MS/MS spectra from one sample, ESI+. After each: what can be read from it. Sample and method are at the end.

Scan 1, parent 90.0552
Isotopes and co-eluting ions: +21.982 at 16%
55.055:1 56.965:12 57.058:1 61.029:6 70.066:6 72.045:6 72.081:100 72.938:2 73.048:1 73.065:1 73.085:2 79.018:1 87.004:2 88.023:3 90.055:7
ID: Composition C3H8NO2+; not identified further. Much of the strong signal is not assigned to this ion. RT 2.7 min. CE 30.

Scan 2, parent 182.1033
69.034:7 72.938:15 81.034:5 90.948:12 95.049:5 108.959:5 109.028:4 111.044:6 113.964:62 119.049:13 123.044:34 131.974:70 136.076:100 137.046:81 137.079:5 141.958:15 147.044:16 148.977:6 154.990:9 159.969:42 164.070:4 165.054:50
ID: Neutral losses: C2H7N to 137.046. Small ions: 137.046 C5H5N4O+, 136.076 C8H10NO+, 123.044 C7H7O2+, 111.044 C6H7O2+. The spectrum may be mixed. RT 2.7 min. CE 30.

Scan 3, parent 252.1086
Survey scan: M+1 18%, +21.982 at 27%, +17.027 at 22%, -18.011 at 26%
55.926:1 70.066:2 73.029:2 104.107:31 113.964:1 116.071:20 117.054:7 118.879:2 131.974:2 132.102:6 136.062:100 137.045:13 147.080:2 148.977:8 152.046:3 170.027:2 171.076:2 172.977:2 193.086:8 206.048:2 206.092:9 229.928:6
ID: Likely Deoxyadenosine, Nc1ncnc2c1ncn2C1CC(O)C(CO)O1 or a close isomer (C10H13N5O3, [M+H]+). Estimated probability 0.72. RT 2.7 min. CE 30.
Ranked candidates for C10H13N5O3 [M+H]+: Deoxyadenosine, Nc1ncnc2c1ncn2C1CC(O)C(CO)O1 0.25; none of these 0.75
Fragment ions: m/z 116.071 C5H10NO2+; m/z 117.054 C5H9O3+; m/z 136.062 C5H6N5+; m/z 137.045 C5H5N4O+

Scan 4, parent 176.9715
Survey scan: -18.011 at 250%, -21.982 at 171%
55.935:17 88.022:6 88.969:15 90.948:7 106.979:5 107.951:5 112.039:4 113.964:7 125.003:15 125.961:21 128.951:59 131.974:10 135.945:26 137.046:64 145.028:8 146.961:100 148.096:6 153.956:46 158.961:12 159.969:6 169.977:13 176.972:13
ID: Likely inorganic or metal-containing ion. Estimated probability 0.80. RT 2.8 min. CE 30.

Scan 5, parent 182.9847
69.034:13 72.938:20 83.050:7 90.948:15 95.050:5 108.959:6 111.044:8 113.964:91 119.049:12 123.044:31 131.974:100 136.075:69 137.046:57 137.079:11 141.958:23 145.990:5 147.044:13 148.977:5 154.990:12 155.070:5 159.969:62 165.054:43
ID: Probably not a sample metabolite as such: iron adduct ion, FeC5H7N2O2+. Estimated probability 0.77. RT 2.7 min. CE 30.

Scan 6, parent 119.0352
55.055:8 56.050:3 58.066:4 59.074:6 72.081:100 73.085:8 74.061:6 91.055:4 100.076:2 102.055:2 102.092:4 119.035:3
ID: Tentative composition C5H3N4+. This ion alone may not settle the call. Much of the strong signal is not assigned to this ion. The spectrum may be mixed. RT 2.8 min. CE 30.

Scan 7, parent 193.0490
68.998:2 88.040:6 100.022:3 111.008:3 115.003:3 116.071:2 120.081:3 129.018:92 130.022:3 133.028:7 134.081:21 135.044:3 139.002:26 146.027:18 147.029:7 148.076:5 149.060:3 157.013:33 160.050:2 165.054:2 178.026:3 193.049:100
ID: Tentative composition C10H9O4+. Estimated probability 0.86. The spectrum may be mixed. RT 2.7 min. CE 30.
Fragment ions: m/z 129.018 C5H5O4+; m/z 133.028 C8H5O2+; m/z 193.049 precursor

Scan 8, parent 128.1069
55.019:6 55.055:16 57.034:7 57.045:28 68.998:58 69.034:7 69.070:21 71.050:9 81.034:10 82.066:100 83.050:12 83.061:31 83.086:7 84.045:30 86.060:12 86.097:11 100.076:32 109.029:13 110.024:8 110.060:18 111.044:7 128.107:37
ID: Ion C7H14NO+, likely [M+H]+ of C7H13NO; structure open. Estimated probability 0.77. The spectrum may be mixed. RT 2.8 min. CE 30.
Fragment ions: m/z 55.019 C3H3O+; m/z 55.055 C4H7+; m/z 57.034 C3H5O+; m/z 69.034 C4H5O+; m/z 69.070 C5H9+; m/z 71.050 C4H7O+; m/z 82.066 C5H8N+; m/z 83.050 C5H7O+; m/z 83.086 C6H11+; m/z 84.045 C4H6NO+; m/z 86.060 C4H8NO+; m/z 86.097 C5H12N+; m/z 100.076 C5H10NO+; m/z 128.107 precursor

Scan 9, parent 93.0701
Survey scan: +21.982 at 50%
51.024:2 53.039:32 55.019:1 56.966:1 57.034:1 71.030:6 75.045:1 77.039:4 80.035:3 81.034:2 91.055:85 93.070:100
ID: Composition C7H9+; not identified further. RT 2.8 min. CE 30.

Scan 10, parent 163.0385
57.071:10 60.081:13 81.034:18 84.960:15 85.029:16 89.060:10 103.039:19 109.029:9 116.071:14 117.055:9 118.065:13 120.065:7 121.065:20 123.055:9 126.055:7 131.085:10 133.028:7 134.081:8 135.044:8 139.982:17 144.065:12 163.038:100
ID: Composition C9H7O3+; not identified further. This ion alone may not settle the call. The spectrum may be mixed. RT 2.7 min. CE 30.

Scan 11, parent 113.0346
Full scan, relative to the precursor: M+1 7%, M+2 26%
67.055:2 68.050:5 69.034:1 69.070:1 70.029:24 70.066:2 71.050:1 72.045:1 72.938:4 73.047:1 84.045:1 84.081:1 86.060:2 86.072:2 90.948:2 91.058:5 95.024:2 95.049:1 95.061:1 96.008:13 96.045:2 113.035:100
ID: [M+H]+ of C4H4N2O2; best candidate, uncertain: Uracil, O=c1cc[nH]c(=O)[nH]1. Estimated probability 0.56. RT 2.7 min. CE 30.
Ranked candidates for C4H4N2O2 [M+H]+: Uracil, O=c1cc[nH]c(=O)[nH]1 0.56; none of these 0.44
Fragment ions: m/z 70.029 C3H4NO+; m/z 95.024 C4H3N2O+; m/z 96.008 C4H2NO2+; m/z 113.035 precursor

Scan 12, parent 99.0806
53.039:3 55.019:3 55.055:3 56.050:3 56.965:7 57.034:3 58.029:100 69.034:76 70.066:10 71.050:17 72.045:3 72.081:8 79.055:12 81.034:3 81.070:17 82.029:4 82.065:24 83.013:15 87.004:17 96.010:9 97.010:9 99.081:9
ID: Small ions: 81.070 C6H9+, 71.050 C4H7O+, 70.066 C4H8N+, 69.034 C4H5O+. The spectrum may be mixed. RT 2.8 min. CE 30.

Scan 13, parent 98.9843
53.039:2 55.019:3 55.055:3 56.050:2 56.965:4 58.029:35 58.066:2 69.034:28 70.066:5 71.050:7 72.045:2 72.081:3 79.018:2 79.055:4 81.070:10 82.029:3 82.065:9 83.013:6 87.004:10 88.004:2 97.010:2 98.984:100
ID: Unknown. The spectrum may be mixed. RT 2.7 min. CE 30.

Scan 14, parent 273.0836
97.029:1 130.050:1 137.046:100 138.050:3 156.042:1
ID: [2M+H]+ of C5H4N4O, probably Hypoxanthine, Oc1ncnc2nc[nH]c12. This ion alone may not settle the call. Estimated probability 0.71. RT 2.7 min. CE 30.
Fragment ions: m/z 137.046 C5H5N4O+

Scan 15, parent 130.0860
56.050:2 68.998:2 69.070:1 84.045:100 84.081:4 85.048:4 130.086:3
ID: [M+H]+ of C6H11NO2; best candidate, uncertain: Pipecolic acid, O=C(O)C1CCCCN1. Likely class: Carboxylic acids and derivatives. Estimated probability 0.65. The spectrum may be mixed. RT 2.7 min. CE 30.
Ranked candidates for C6H11NO2 [M+H]+: Pipecolic acid, O=C(O)C1CCCCN1 0.65; none of these 0.35
Fragment ions: m/z 84.045 C4H6NO+; m/z 130.086 precursor

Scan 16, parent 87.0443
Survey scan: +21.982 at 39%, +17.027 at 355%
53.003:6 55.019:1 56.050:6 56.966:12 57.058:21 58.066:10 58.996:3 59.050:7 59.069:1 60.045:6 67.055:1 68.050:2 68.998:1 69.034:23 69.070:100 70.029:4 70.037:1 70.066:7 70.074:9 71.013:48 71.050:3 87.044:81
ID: Tentative composition C4H7O2+. RT 2.8 min. CE 30.

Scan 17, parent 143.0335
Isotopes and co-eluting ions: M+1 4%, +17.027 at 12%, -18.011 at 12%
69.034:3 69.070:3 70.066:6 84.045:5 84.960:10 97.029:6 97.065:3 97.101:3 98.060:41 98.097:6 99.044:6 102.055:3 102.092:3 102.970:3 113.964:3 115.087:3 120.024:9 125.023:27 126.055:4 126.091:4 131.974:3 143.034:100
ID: Neutral losses: H2O to 125.023, CO2 to 99.044, CH2O2 to 97.029. Small ions: 125.023 C6H5O3+, 99.044 C5H7O2+, 97.029 C5H5O2+, 69.034 C4H5O+. RT 2.7 min. CE 30.

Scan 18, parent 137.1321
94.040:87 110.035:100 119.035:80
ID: Tentative composition C10H17+. This scan alone may not settle the call. The spectrum may be mixed. RT 2.8 min. CE 30.

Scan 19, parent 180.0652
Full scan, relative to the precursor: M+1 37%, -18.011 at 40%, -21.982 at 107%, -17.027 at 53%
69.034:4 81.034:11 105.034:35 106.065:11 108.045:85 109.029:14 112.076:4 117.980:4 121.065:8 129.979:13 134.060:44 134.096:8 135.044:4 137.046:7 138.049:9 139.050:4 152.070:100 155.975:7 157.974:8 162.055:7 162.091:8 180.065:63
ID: Neutral losses: CO to 152.070, CH2O2 to 134.060, C2H2O3 to 106.065, C2H5NO2 to 105.034. Small ions: 137.046 C5H5N4O+, 121.065 C8H9O+, 109.029 C6H5O2+, 108.045 C6H6NO+, 106.065 C7H8N+, 81.034 C5H5O+. RT 2.8 min. CE 30.

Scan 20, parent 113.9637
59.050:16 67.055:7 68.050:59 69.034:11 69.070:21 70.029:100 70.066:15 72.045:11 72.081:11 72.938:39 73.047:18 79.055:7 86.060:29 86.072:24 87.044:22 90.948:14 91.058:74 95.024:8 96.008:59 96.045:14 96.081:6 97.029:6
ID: No confident match or formula. The spectrum may be mixed. RT 2.7 min. CE 30.

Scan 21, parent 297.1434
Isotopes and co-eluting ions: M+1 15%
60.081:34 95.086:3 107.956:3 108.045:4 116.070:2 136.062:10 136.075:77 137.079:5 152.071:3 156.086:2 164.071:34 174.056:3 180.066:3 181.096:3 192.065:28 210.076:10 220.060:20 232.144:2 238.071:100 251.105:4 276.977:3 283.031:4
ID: Candidate ion formulas, none certain: C14H21N2O5+ (77% of fragment height). Neutral losses: C3H9N to 238.071. Small ions: 136.062 C5H6N5+, 60.081 C3H10N+. RT 2.7 min. CE 30.

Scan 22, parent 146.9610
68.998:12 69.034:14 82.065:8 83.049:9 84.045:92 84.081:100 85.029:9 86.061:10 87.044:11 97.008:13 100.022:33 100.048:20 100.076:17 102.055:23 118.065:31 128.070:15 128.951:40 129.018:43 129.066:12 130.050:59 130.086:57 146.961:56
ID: Neutral losses: H2O to 128.951. The spectrum may be mixed. RT 2.8 min. CE 30.

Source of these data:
Species: Mus musculus
Acquired on: Thermo Q Exactive Orbitrap
Study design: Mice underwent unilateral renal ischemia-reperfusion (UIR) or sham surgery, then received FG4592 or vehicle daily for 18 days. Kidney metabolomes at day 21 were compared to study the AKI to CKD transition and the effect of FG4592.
Run details: time: day 21 after surgery; material: kidney; method: positive mode; treatment: unilateral ischemia-reperfusion (UIR); strain: C57BL/6
Study: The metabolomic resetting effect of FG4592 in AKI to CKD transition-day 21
